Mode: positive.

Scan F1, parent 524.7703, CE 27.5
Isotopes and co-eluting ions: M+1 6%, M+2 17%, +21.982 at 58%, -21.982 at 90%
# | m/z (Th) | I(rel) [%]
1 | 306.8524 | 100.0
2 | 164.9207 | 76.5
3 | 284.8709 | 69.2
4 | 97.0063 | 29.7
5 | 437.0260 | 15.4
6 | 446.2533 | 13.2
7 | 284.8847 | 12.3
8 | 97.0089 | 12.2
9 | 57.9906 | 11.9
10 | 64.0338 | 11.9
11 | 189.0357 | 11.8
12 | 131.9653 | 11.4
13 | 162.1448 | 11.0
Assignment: Likely inorganic or metal-containing ion. tR 34.0 min.

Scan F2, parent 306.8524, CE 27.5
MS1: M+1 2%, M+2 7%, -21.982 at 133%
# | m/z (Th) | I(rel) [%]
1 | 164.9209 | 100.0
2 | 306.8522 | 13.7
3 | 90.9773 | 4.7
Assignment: Likely inorganic or metal-containing ion. tR 34.0 min.

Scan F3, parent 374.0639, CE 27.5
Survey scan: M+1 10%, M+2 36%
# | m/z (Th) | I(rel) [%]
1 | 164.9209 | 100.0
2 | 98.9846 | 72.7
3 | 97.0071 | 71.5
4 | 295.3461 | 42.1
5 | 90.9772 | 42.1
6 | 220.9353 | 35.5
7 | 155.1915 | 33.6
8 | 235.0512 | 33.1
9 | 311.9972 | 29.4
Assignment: Likely inorganic or metal-containing ion. tR 34.0 min.

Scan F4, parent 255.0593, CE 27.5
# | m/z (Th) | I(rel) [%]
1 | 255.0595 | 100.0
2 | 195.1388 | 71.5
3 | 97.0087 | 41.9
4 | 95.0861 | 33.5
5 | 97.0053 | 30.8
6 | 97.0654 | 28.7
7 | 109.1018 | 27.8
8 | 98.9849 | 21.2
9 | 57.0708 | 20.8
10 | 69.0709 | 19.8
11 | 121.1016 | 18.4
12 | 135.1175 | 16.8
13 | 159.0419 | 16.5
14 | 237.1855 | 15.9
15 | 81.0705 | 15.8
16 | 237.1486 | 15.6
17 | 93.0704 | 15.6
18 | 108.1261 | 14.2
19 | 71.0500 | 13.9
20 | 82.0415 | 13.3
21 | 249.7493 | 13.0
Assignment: Unassigned. The spectrum may be mixed. tR 34.0 min.

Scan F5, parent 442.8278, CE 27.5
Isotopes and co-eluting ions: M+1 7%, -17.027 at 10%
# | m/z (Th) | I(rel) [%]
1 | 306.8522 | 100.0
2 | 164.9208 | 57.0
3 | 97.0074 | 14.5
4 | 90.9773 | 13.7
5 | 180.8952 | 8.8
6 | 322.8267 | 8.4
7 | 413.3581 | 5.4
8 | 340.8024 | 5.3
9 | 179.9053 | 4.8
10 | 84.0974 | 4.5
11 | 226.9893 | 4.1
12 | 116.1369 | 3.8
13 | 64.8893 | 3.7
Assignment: Likely inorganic or metal-containing ion. tR 34.1 min.

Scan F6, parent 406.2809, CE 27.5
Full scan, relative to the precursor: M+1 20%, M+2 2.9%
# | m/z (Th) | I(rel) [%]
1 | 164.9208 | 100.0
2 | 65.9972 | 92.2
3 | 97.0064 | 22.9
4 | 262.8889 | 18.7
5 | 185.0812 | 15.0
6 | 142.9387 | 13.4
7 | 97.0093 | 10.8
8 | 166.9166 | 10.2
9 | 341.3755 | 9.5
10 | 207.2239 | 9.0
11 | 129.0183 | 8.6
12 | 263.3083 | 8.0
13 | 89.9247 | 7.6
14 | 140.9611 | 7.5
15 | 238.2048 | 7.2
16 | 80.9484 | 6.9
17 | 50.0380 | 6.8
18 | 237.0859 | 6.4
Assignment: Best ion formula, uncertain: C20H40NO7+. This spectrum alone may not be enough to confirm it. Much of the strong signal is not assigned to this ion. tR 34.1 min.

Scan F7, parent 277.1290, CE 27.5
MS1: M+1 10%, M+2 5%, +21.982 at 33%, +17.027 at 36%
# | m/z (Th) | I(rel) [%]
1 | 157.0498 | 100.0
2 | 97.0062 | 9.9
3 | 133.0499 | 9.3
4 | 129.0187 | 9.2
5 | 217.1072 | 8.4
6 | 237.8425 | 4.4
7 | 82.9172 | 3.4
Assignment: [M+H]+ of C12H20O7, probably Triethyl citrate, CCOC(=O)CC(O)(CC(=O)OCC)C(=O)OCC. Class: Carboxylic acids and derivatives. tR 34.0 min.
Peaks:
- 129.0187 C5H5O4+
- 133.0499 C5H9O4+
- 157.0498 C7H9O4+
- 217.1072 C10H17O5+
Possible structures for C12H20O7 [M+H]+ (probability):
- Triethyl citrate, CCOC(=O)CC(O)(CC(=O)OCC)C(=O)OCC: 0.85
- other: 0.15

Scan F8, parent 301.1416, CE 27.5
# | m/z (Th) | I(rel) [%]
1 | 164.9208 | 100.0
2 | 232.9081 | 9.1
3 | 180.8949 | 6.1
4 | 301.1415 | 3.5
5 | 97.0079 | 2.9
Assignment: Composition C16H22NaO4+; not identified further. Another ion of the same compound would help confirm this. Much of the strong signal is not assigned to this ion. The spectrum may be mixed. tR 34.1 min.

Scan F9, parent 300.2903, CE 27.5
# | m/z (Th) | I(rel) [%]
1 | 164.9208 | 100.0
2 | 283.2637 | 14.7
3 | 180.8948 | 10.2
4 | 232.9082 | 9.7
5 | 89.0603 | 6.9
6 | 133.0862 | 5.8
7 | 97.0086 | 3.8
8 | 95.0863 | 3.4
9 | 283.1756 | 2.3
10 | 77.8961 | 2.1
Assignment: Best ion formula, uncertain: C18H38NO2+. Much of the strong signal is not assigned to this ion. The spectrum may be mixed. tR 34.1 min.

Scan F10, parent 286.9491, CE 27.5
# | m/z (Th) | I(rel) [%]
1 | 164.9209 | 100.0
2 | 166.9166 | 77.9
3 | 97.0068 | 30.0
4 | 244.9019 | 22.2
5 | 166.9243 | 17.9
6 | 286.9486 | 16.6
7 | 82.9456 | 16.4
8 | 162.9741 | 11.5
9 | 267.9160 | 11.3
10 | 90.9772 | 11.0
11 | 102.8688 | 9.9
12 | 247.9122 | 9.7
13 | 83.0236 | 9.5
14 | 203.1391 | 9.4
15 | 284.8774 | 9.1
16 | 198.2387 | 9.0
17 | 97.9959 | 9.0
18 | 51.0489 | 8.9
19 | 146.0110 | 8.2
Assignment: Likely inorganic or metal-containing ion. The spectrum may be mixed. tR 34.1 min.

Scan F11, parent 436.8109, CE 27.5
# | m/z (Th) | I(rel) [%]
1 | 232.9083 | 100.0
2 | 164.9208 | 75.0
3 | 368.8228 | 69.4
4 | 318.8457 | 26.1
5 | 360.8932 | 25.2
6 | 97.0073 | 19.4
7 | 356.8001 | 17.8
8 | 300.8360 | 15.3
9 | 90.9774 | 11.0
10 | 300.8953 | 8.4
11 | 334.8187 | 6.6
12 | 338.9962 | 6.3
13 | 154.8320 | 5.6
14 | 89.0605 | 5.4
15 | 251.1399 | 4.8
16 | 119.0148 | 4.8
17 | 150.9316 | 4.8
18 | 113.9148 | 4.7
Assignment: Likely inorganic or metal-containing ion. The spectrum may be mixed. tR 34.0 min.

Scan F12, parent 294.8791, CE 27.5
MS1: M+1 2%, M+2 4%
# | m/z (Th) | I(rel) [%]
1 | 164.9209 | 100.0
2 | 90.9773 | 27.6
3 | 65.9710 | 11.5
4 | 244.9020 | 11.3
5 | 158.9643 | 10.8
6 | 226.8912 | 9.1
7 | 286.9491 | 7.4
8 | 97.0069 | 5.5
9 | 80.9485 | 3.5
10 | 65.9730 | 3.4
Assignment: Likely inorganic or metal-containing ion. tR 34.0 min.

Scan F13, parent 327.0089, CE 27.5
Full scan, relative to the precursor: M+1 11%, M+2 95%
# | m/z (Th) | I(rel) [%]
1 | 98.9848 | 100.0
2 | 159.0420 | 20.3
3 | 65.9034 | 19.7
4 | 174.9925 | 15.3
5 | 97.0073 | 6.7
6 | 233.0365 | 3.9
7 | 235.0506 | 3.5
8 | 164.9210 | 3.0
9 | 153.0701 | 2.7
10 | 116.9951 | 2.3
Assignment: Best ion formula, uncertain: C9H19Cl3O4P+. tR 34.1 min.

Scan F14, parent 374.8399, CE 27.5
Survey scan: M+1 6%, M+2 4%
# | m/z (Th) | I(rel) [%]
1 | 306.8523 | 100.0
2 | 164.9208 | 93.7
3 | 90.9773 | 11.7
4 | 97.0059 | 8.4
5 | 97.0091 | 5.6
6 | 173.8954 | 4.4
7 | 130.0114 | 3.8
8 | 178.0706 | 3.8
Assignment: Likely inorganic or metal-containing ion. tR 34.1 min.

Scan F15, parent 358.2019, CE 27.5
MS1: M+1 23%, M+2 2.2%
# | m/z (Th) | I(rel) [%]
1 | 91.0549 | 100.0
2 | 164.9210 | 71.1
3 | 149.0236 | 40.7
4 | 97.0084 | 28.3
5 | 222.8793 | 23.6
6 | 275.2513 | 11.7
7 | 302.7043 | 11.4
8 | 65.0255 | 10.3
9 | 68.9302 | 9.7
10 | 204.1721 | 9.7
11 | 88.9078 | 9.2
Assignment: Composition C21H28NO4+; not identified further. This scan alone may not settle the call. tR 34.0 min.
Peaks:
- 65.0255 C4H3N+•
- 91.0549 C7H7+
- 149.0236 C8H5O3+

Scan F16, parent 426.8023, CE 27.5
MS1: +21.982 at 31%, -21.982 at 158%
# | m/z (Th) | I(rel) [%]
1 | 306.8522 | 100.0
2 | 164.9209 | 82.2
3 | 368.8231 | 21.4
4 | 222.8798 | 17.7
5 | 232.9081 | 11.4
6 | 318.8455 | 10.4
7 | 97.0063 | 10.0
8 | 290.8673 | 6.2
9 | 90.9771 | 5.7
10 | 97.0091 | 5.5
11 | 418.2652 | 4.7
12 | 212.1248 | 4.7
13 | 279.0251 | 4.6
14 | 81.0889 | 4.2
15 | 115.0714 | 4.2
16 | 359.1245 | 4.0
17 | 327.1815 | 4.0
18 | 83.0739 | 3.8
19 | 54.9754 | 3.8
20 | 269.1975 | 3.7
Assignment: Likely inorganic or metal-containing ion. tR 34.0 min.

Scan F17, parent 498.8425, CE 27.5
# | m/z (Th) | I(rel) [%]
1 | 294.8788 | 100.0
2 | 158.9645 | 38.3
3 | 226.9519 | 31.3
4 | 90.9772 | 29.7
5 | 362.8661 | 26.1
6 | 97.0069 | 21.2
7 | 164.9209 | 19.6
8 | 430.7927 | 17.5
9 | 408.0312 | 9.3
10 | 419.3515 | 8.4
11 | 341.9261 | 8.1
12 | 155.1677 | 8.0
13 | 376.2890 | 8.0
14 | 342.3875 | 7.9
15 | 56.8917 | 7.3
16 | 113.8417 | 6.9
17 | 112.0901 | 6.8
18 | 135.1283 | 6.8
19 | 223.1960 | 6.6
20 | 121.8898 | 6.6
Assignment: Likely inorganic or metal-containing ion. tR 34.1 min.

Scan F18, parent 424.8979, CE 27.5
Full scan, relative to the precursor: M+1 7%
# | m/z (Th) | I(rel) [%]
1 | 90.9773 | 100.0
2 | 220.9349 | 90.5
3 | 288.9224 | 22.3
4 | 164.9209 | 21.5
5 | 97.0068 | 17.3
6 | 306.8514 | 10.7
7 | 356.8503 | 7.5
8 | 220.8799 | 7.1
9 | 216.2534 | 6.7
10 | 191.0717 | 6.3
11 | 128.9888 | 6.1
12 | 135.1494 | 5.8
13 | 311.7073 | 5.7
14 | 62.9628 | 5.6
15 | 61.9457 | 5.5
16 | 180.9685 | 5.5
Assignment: Likely inorganic or metal-containing ion. This scan alone may not settle the call. tR 34.1 min.

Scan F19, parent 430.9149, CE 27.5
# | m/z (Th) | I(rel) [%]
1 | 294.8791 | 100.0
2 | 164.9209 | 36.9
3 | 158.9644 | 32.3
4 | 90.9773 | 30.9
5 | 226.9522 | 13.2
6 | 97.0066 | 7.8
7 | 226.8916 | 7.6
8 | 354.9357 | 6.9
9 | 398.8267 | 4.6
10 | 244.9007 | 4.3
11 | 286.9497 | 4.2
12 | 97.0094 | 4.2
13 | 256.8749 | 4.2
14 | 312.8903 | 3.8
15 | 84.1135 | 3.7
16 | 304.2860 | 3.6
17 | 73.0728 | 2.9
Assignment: Likely inorganic or metal-containing ion. The spectrum may be mixed. tR 34.0 min.

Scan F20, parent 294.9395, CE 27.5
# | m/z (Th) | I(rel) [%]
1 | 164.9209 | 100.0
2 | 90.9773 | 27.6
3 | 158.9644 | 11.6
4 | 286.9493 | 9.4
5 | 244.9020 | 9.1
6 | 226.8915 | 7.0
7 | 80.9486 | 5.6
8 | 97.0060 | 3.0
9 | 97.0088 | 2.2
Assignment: Likely inorganic or metal-containing ion. This scan alone may not settle the call. The spectrum may be mixed. tR 34.0 min.

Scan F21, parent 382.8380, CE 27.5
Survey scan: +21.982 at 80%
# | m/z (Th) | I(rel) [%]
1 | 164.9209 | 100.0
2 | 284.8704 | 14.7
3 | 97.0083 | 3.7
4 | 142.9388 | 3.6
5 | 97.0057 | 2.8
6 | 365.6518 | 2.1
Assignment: Likely inorganic or metal-containing ion. tR 34.0 min.

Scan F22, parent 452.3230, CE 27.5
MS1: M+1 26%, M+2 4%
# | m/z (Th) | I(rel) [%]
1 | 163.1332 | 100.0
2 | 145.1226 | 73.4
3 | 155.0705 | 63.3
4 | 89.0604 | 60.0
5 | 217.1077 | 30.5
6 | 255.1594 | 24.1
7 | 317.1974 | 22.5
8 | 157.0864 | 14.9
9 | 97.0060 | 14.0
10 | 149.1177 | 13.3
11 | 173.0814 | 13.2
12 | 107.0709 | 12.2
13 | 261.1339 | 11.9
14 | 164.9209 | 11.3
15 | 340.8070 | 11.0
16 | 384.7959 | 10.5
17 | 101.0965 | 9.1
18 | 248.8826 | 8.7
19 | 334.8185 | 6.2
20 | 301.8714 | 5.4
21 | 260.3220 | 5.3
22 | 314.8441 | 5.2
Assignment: [M+NH4]+ of C22H42O8; best candidate, uncertain: Bis[2-(2-butoxyethoxy)ethyl] hexandioate, CCCCOCCOCCOC(=O)CCCCC(=O)OCCOCCOCCCC. tR 34.0 min.
Peaks:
- 89.0604 C4H9O2+
- 101.0965 C6H13O+
- 107.0709 C4H11O3+
- 145.1226 C8H17O2+
- 149.1177 C7H17O3+
- 155.0705 C8H11O3+
- 157.0864 C8H13O3+
- 163.1332 C8H19O3+
- 173.0814 C8H13O4+
- 217.1077 C10H17O5+
Possible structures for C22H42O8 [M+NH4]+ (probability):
- Bis[2-(2-butoxyethoxy)ethyl] hexandioate, CCCCOCCOCCOC(=O)CCCCC(=O)OCCOCCOCCCC: 0.69
- other: 0.31

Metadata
Sample origin: Homo sapiens
Instrument: Thermo Q Exactive Orbitrap
Sample metadata: material: Adipocyte spheroids; method: ACN phase; reversed phase C18; positive mode; treatment: adipogenic differentiation cocktail; time: day 0; strain: TERT-hWA; extract: ACN phase
Study: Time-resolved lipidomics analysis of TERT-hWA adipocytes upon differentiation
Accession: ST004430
